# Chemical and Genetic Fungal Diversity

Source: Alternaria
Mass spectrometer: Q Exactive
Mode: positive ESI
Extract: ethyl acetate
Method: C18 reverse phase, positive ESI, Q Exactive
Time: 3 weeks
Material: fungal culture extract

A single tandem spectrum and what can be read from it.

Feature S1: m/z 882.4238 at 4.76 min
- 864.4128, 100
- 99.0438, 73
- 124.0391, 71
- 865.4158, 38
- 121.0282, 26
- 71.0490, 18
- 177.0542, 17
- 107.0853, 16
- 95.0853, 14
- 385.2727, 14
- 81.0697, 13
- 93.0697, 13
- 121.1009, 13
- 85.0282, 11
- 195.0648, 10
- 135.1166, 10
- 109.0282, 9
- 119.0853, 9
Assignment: Neutral losses: H2O to 864.4128. Low-mass fragments fit 135.1166 C10H15+, 124.0391 C6H6NO2+, 119.0853 C9H11+, 109.0282 C6H5O2+, 107.0853 C8H11+, 99.0438 C5H7O2+, 95.0853 C7H11+, 93.0697 C7H9+, 85.0282 C4H5O2+, 81.0697 C6H9+, 71.0490 C4H7O+.
